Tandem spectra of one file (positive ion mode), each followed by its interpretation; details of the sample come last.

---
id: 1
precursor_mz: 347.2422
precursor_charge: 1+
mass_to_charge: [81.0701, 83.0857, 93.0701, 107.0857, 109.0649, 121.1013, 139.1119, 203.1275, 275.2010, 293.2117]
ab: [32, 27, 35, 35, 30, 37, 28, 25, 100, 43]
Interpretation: Tentatively the lipid FA 18:1;O4 (C18H34O6, [M+H]+). It comes off at 7.6 min.
Peak formulas, by exact mass: 293.2117 C18H29O3+ loss of 3 H2O; 275.2010 C18H27O2+ loss of H8O4; 203.1275 C10H19O4+; 139.1119 C9H15O+; 121.1013 C9H13+; 109.0649 C7H9O+; 107.0857 C8H11+; 93.0701 C7H9+; 83.0857 C6H11+; 81.0701 C6H9+

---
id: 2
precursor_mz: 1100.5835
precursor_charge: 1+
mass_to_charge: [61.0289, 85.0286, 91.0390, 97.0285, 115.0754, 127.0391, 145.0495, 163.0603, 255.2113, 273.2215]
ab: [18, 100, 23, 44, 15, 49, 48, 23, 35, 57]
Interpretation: [M+NH4]+ of C51H86O24; a weak lead is CC(CCC1(O)OC2CC3C4CCC5CC(OC6OC(CO)C(O)C(O)C6OC6OC(CO)C(OC7OC(CO)C(O)C(O)C7O)C(O)C6O)CCC5(C)C4CCC3(C)C2C1C)COC1OC(CO)C(O)C(O)C1O or something close to it. Class: Steroids and steroid derivatives. It comes off at 7.6 min.
Peak formulas, by exact mass: 273.2215 C19H29O+; 255.2113 C19H27+; 163.0603 C6H11O5+; 145.0495 C6H9O4+; 127.0391 C6H7O3+; 115.0754 C6H11O2+; 97.0285 C5H5O2+; 91.0390 C3H7O3+; 85.0286 C4H5O2+; 61.0289 C2H5O2+
Ranked candidates for C51H86O24 [M+NH4]+: CC(CCC1(O)OC2CC3C4CCC5CC(OC6OC(CO)C(OC7OC(CO)C(O)C(O)C7O)C(O)C6OC6OC(CO)C(O)C(O)C6O)CCC5(C)C4CCC3(C)C2C1C)COC1OC(CO)C(O)C(O)C1O, p=11%; CC(CCC1(O)OC2CC3C4CCC5CC(OC6OC(CO)C(O)C(O)C6OC6OC(CO)C(OC7OC(CO)C(O)C(O)C7O)C(O)C6O)CCC5(C)C4CCC3(C)C2C1C)COC1OC(CO)C(O)C(O)C1O, p=8%; Tomatoside A, CC(CCC1(O)OC2CC3C4CCC5CC(OC6OC(CO)C(OC7OC(CO)C(O)C(O)C7OC7OC(CO)C(O)C(O)C7O)C(O)C6O)CCC5(C)C4CCC3(C)C2C1C)COC1OC(CO)C(O)C(O)C1O, p=5%; CC(CCC1(O)OC2CC3C4CCC5CC(OC6OC(CO)C(OC7OC(CO)C(O)C(O)C7O)C(OC7OC(CO)C(O)C(O)C7O)C6O)CCC5(C)C4CCC3(C)C2C1C)COC1OC(CO)C(O)C(O)C1O, p=4%; CC(CCC1(O)OC2CC3C4CCC5CC(OC6OC(CO)C(OC7OC(CO)C(OC8OC(CO)C(O)C(O)C8O)C(O)C7O)C(O)C6O)CCC5(C)C4CCC3(C)C2C1C)COC1OC(CO)C(O)C(O)C1O, p=4%; not listed, p=68%

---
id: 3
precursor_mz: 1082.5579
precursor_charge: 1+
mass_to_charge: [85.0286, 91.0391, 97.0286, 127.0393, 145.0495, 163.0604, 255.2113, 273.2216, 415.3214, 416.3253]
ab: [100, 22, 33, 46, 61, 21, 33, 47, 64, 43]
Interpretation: Small ions: 163.0604 C6H11O5+, 127.0393 C6H7O3+, 97.0286 C5H5O2+, 91.0391 C3H7O3+, 85.0286 C4H5O2+. No confident formula. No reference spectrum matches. It comes off at 7.6 min.

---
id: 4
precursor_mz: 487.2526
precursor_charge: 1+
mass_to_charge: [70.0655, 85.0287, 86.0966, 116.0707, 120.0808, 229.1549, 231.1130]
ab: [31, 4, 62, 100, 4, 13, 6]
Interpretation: Best ion formula, uncertain: C25H35N4O6+. It comes off at 7.6 min.
Peak formulas, by exact mass: 231.1130 C13H15N2O2+; 229.1549 C11H21N2O3+; 120.0808 C8H10N+; 116.0707 C5H10NO2+; 86.0966 C5H12N+; 70.0655 C4H8N+
Ranked candidates for C25H34N4O6 [M+H]+: CC(C)CC(NC(=O)C(Cc1ccccc1)NC(=O)C1CCC(=O)N1)C(=O)N1CCCC1C(=O)O (in silico), p=14%; not listed, p=86%

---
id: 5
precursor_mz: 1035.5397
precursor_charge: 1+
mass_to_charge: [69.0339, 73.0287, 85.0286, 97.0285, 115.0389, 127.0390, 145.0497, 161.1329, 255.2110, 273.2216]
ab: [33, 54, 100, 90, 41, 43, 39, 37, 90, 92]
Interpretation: [M+H]+ of C50H82O22; a weak lead is Degalactotigonin, CC1CCC2(OC1)OC1CC3C4CCC5CC(OC6OC(CO)C(OC7OC(CO)C(O)C(OC8OCC(O)C(O)C8O)C7OC7OC(CO)C(O)C(O)C7O)C(O)C6O)CCC5(C)C4CCC3(C)C1C2C or something close to it. Class: Steroids and steroid derivatives. It comes off at 7.6 min.
Peak formulas, by exact mass: 273.2216 C19H29O+; 255.2110 C19H27+; 161.1329 C12H17+; 145.0497 C6H9O4+; 127.0390 C6H7O3+; 115.0389 C5H7O3+; 97.0285 C5H5O2+; 85.0286 C4H5O2+; 73.0287 C3H5O2+; 69.0339 C4H5O+

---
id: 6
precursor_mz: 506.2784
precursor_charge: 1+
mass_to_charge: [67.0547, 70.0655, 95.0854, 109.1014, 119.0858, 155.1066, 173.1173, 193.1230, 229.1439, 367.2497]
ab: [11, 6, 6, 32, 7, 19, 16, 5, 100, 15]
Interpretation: Formula candidates: C24H44NO8S+ 0.72. If C24H44NO8S+: fragments: 367.2497 C21H35O5+, 229.1439 C12H21O4+, 193.1230 C12H17O2+, 173.1173 C9H17O3+, 155.1066 C9H15O2+, 119.0858 C9H11+, 109.1014 C8H13+, 95.0854 C7H11+, 67.0547 C5H7+. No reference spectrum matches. It comes off at 7.7 min.

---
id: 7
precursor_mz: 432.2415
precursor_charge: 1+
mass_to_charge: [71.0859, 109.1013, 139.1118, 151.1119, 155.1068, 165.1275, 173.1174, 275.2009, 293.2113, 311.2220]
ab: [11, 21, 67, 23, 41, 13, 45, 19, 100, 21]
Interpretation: Best ion formula, uncertain: C21H38NO6S+. A better scan would help confirm this. It comes off at 7.7 min.
Peak formulas, by exact mass: 311.2220 C18H31O4+; 293.2113 C18H29O3+; 275.2009 C18H27O2+; 173.1174 C9H17O3+; 165.1275 C11H17O+; 155.1068 C9H15O2+; 151.1119 C10H15O+; 139.1118 C9H15O+; 109.1013 C8H13+; 71.0859 C5H11+

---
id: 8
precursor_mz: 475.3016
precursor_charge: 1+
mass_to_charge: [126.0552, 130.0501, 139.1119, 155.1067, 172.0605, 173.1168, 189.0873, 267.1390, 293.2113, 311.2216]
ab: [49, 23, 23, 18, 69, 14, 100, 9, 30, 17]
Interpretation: Small ions: 155.1067 C9H15O2+, 139.1119 C9H15O+, 130.0501 C5H8NO3+, 126.0552 C6H8NO2+. No confident formula. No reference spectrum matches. It comes off at 7.7 min.

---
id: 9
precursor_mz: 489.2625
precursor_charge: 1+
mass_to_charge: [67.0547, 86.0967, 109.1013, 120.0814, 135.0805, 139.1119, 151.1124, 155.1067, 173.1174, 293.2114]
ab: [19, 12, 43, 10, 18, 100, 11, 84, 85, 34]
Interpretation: Small ions: 173.1174 C9H17O3+, 155.1067 C9H15O2+, 151.1124 C10H15O+, 139.1119 C9H15O+, 135.0805 C9H11O+, 120.0814 C8H10N+, 109.1013 C8H13+, 86.0967 C5H12N+, 67.0547 C5H7+. No confident formula. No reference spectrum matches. It comes off at 7.8 min.

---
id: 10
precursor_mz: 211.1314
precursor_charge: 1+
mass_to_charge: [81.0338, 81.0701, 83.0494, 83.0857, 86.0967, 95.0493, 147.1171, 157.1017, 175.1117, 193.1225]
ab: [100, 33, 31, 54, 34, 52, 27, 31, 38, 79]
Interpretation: Small ions: 147.1171 C11H15+, 95.0493 C6H7O+, 86.0967 C5H12N+, 83.0857 C6H11+, 83.0494 C5H7O+, 81.0701 C6H9+, 81.0338 C5H5O+. No confident formula. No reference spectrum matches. It comes off at 7.8 min.

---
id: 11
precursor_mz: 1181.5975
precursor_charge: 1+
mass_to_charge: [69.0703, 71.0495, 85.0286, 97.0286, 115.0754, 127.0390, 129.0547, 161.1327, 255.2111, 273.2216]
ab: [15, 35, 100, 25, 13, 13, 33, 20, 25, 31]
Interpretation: [M+H]+ of C56H92O26; a weak lead is CC1CCC2(OC1)OC1CC3C4CCC5CC(OC6OC(CO)C(OC7OC(CO)C(O)C(OC8OCC(O)C(O)C8O)C7OC7OC(CO)C(O)C(O)C7O)C(O)C6OC6OC(C)C(O)C(O)C6O)CCC5(C)C4CCC3(C)C1C2C or something close to it. Class: Steroids and steroid derivatives. It comes off at 7.8 min.
Peak formulas, by exact mass: 273.2216 C19H29O+; 255.2111 C19H27+; 161.1327 C12H17+; 129.0547 C6H9O3+; 127.0390 C6H7O3+; 115.0754 C6H11O2+; 97.0286 C5H5O2+; 85.0286 C4H5O2+; 71.0495 C4H7O+; 69.0703 C5H9+

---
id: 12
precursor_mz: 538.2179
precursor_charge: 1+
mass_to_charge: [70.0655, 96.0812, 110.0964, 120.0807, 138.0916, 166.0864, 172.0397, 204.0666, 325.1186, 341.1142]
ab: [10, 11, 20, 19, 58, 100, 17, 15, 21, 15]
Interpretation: Likely formula C28H31N3O8 ([M+H]+, ion C28H32N3O8+). A better scan would help confirm this. It comes off at 7.8 min.
Peak formulas, by exact mass: 341.1142 C18H17N2O5+; 325.1186 C18H17N2O4+; 204.0666 C11H10NO3+; 172.0397 C10H6NO2+; 166.0864 C9H12NO2+; 138.0916 C8H12NO+; 120.0807 C8H10N+; 110.0964 C7H12N+; 96.0812 C6H10N+; 70.0655 C4H8N+

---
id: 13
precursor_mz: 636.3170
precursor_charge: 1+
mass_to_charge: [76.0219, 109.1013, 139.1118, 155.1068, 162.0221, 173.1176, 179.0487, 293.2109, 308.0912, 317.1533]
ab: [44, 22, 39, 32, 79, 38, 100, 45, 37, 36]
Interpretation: Likely formula C28H49N3O11S ([M+H]+, ion C28H50N3O11S+). Class: Carboxylic acids and derivatives. It comes off at 7.8 min.
Peak formulas, by exact mass: 293.2109 C18H29O3+; 173.1176 C9H17O3+; 162.0221 C5H8NO3S+; 155.1068 C9H15O2+; 139.1118 C9H15O+; 109.1013 C8H13+; 76.0219 C2H6NS+

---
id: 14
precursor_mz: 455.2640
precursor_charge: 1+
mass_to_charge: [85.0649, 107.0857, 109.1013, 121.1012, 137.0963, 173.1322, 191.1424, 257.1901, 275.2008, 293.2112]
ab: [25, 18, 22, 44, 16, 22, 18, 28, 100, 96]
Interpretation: Losses from the precursor: C6H10O5 to 293.2112, C6H12O6 to 275.2008. Small ions: 173.1322 C13H17+, 137.0963 C9H13O+, 121.1012 C9H13+, 109.1013 C8H13+, 107.0857 C8H11+, 85.0649 C5H9O+. No confident formula. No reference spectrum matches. It comes off at 7.9 min.

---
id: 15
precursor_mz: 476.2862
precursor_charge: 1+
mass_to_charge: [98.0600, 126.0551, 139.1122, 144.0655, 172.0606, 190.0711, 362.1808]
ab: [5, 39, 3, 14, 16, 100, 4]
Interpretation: Small ions: 144.0655 C6H10NO3+, 126.0551 C6H8NO2+, 98.0600 C5H8NO+. No confident formula. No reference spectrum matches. It comes off at 7.9 min.

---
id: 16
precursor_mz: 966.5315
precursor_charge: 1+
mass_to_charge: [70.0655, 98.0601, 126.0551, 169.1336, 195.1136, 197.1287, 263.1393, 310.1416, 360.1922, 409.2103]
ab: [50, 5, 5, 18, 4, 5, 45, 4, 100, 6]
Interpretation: Likely formula C48H71N9O12 ([M+H]+, ion C48H72N9O12+). It comes off at 7.9 min.
Peak formulas, by exact mass: 263.1393 C14H19N2O3+; 197.1287 C10H17N2O2+; 169.1336 C9H17N2O+; 126.0551 C6H8NO2+; 98.0601 C5H8NO+; 70.0655 C4H8N+

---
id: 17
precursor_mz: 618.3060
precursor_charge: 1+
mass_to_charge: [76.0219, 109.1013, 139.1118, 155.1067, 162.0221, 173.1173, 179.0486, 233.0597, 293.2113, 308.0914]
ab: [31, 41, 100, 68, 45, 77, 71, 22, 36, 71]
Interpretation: Best ion formula, uncertain: C28H48N3O10S+. Class: Carboxylic acids and derivatives. It comes off at 7.9 min.
Peak formulas, by exact mass: 293.2113 C18H29O3+; 173.1173 C9H17O3+; 162.0221 C5H8NO3S+; 155.1067 C9H15O2+; 139.1118 C9H15O+; 109.1013 C8H13+; 76.0219 C2H6NS+

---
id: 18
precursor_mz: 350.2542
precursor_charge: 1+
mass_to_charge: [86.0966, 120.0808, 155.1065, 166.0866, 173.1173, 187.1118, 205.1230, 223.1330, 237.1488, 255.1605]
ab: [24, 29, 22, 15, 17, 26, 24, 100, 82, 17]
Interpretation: Small ions: 173.1173 C9H17O3+, 120.0808 C8H10N+, 86.0966 C5H12N+. Formula candidates: C17H36NO6+ 0.26. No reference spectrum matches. It comes off at 8.0 min.

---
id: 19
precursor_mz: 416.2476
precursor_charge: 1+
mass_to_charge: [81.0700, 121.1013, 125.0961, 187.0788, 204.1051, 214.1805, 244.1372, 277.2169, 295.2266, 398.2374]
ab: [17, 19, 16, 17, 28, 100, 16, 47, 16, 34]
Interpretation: Best ion formula, uncertain: C21H38NO5S+. It comes off at 8.0 min.
Peak formulas, by exact mass: 398.2374 C21H36NO4S+ loss of H2O; 295.2266 C18H31O3+; 277.2169 C18H29O2+; 244.1372 C12H22NO2S+; 214.1805 C12H24NO2+; 204.1051 C9H18NO2S+; 187.0788 C9H15O2S+; 125.0961 C8H13O+; 121.1013 C9H13+; 81.0700 C6H9+

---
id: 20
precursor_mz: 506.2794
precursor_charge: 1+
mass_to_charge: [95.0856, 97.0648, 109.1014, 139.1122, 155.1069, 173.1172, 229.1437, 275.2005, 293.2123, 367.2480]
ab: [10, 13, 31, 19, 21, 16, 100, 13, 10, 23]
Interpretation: Formula candidates: C24H44NO8S+ 0.66. If C24H44NO8S+: main product ions: 367.2480 C21H35O5+, 293.2123 C18H29O3+, 275.2005 C18H27O2+, 229.1437 C12H21O4+, 173.1172 C9H17O3+, 155.1069 C9H15O2+, 139.1122 C9H15O+, 109.1014 C8H13+, 97.0648 C6H9O+, 95.0856 C7H11+. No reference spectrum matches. It comes off at 8.0 min.

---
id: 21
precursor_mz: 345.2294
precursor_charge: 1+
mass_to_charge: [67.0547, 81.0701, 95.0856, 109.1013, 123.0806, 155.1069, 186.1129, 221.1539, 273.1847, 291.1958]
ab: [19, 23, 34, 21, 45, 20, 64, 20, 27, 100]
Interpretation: Small ions: 155.1069 C9H15O2+, 123.0806 C8H11O+, 109.1013 C8H13+, 95.0856 C7H11+, 81.0701 C6H9+, 67.0547 C5H7+. No confident formula. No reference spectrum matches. It comes off at 8.1 min.

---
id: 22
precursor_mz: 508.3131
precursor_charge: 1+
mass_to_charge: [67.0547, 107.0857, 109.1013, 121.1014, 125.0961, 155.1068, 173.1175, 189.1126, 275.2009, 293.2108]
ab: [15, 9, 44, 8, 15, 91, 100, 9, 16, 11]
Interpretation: Best ion formula, uncertain: C24H46NO10+. It comes off at 8.1 min.
Peak formulas, by exact mass: 275.2009 C18H27O2+; 189.1126 C9H17O4+; 173.1175 C9H17O3+; 155.1068 C9H15O2+; 125.0961 C8H13O+; 121.1014 C9H13+; 109.1013 C8H13+; 107.0857 C8H11+; 67.0547 C5H7+

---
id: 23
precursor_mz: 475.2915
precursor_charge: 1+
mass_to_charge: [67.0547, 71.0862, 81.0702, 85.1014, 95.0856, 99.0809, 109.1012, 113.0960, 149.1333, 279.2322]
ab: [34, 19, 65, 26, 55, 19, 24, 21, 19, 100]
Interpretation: Formula candidates: C24H43O9+ 0.56. The first would be C24H42O9 as [M+H]+. If C24H43O9+: peaks explained: 279.2322 C18H31O2+, 149.1333 C11H17+, 113.0960 C7H13O+, 109.1012 C8H13+, 99.0809 C6H11O+, 95.0856 C7H11+, 85.1014 C6H13+, 81.0702 C6H9+, 71.0862 C5H11+, 67.0547 C5H7+. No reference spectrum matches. It comes off at 8.1 min.

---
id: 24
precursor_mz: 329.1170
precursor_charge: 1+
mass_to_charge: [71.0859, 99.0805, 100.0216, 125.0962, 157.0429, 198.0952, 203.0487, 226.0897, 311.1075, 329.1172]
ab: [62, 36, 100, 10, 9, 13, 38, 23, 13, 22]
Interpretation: Likely formula C14H20N2O5S ([M+H]+, ion C14H21N2O5S+). It comes off at 8.2 min.
Peak formulas, by exact mass: 329.1172 precursor; 311.1075 C14H19N2O4S+ loss of H2O; 226.0897 C11H16NO2S+; 203.0487 C7H11N2O3S+; 198.0952 C10H16NOS+; 157.0429 C6H9N2OS+; 125.0962 C8H13O+; 100.0216 C4H6NS+; 99.0805 C6H11O+; 71.0859 C5H11+

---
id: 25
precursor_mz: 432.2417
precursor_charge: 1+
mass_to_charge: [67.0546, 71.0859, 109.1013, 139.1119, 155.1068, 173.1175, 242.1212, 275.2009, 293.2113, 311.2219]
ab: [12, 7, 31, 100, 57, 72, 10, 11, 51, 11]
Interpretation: Best ion formula, uncertain: C21H38NO6S+. This ion alone may not settle the call. It comes off at 8.2 min.
Peak formulas, by exact mass: 311.2219 C18H31O4+; 293.2113 C18H29O3+; 275.2009 C18H27O2+; 242.1212 C12H20NO2S+; 173.1175 C9H17O3+; 155.1068 C9H15O2+; 139.1119 C9H15O+; 109.1013 C8H13+; 71.0859 C5H11+; 67.0546 C5H7+

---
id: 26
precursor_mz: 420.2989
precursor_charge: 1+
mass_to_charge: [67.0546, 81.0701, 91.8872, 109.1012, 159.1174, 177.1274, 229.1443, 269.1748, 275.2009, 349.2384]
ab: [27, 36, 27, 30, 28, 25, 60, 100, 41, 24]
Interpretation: Small ions: 159.1174 C12H15+, 109.1012 C8H13+, 81.0701 C6H9+, 67.0546 C5H7+. No confident formula. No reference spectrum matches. It comes off at 8.2 min.

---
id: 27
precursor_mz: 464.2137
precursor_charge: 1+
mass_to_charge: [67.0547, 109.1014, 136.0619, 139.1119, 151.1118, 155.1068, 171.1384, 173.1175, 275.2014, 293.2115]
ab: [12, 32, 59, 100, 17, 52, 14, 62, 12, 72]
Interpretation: Small ions: 173.1175 C9H17O3+, 171.1384 C10H19O2+, 155.1068 C9H15O2+, 151.1118 C10H15O+, 139.1119 C9H15O+, 136.0619 C5H6N5+, 109.1014 C8H13+, 67.0547 C5H7+. Formula candidates: C21H30N5O7+ 0.16. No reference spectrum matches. It comes off at 8.2 min.

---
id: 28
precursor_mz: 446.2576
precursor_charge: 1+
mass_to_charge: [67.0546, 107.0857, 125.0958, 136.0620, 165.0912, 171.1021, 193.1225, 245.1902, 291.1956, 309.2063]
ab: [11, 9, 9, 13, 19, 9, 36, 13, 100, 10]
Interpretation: Formula candidates: C22H40NO6S+ 0.61. If C22H40NO6S+: fragments: 309.2063 C18H29O4+, 291.1956 C18H27O3+, 245.1902 C17H25O+, 193.1225 C12H17O2+, 171.1021 C9H15O3+, 165.0912 C10H13O2+, 125.0958 C8H13O+, 107.0857 C8H11+, 67.0546 C5H7+. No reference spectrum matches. It comes off at 8.3 min.

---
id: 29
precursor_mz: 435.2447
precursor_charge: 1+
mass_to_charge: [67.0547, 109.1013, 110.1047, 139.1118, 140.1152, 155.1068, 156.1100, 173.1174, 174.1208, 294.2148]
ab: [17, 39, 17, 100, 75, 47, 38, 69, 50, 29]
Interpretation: Small ions: 173.1174 C9H17O3+, 155.1068 C9H15O2+, 139.1118 C9H15O+, 109.1013 C8H13+, 67.0547 C5H7+. No confident formula. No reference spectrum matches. It comes off at 8.4 min.

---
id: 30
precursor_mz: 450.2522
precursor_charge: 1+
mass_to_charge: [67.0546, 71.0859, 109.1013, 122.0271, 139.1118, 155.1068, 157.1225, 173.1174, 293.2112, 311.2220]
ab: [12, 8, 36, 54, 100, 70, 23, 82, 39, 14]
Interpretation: Likely formula C21H39NO7S ([M+H]+, ion C21H40NO7S+). It comes off at 8.4 min.
Peak formulas, by exact mass: 311.2220 C18H31O4+; 293.2112 C18H29O3+; 173.1174 C9H17O3+; 157.1225 C9H17O2+; 155.1068 C9H15O2+; 139.1118 C9H15O+; 122.0271 C3H8NO2S+; 109.1013 C8H13+; 71.0859 C5H11+; 67.0546 C5H7+

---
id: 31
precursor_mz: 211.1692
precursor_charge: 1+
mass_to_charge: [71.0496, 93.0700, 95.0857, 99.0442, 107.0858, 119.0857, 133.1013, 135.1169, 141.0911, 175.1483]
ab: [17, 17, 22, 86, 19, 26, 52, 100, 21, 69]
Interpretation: Losses from the precursor: 2 H2O to 175.1483. Small ions: 141.0911 C8H13O2+, 135.1169 C10H15+, 107.0858 C8H11+, 99.0442 C5H7O2+, 95.0857 C7H11+, 93.0700 C7H9+, 71.0496 C4H7O+. No confident formula. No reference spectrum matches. It comes off at 8.5 min.

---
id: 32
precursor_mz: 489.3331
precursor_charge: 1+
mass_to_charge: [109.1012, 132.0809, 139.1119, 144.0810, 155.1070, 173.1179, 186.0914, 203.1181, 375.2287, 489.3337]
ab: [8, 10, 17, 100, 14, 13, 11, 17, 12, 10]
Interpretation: Likely formula C28H44N2O5 ([M+H]+, ion C28H45N2O5+). It comes off at 8.5 min.
Peak formulas, by exact mass: 489.3337 precursor; 375.2287 C21H31N2O4+; 203.1181 C12H15N2O+; 186.0914 C12H12NO+; 173.1179 C9H17O3+; 155.1070 C9H15O2+; 144.0810 C10H10N+; 139.1119 C9H15O+; 132.0809 C9H10N+; 109.1012 C8H13+

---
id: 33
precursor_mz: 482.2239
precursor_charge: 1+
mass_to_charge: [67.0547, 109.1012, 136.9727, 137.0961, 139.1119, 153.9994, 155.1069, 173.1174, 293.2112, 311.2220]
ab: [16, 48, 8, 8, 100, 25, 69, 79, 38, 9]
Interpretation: Small ions: 173.1174 C9H17O3+, 155.1069 C9H15O2+, 139.1119 C9H15O+, 137.0961 C9H13O+, 109.1012 C8H13+, 67.0547 C5H7+. No confident formula. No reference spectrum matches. It comes off at 8.5 min.

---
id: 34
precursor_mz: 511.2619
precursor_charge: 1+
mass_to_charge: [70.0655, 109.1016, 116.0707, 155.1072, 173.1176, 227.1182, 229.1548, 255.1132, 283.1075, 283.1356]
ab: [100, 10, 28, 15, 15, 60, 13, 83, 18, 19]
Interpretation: Small ions: 173.1176 C9H17O3+, 155.1072 C9H15O2+, 116.0707 C5H10NO2+, 109.1016 C8H13+, 70.0655 C4H8N+. No confident formula. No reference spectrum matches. It comes off at 8.5 min.

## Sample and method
Organism or sample type: Bacteroides thetaiotaomicron
Acquired on: Q Exactive
Preparation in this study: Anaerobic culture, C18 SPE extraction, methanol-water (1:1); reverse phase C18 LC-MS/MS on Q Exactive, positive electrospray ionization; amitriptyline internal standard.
This injection: time: 72 h; treatment: Tomato extract; strain: VPI-5482; medium: PSB; method: C18 reverse phase, positive mode, Q Exactive; extract: C18 SPE, methanol-water (1:1)
Project: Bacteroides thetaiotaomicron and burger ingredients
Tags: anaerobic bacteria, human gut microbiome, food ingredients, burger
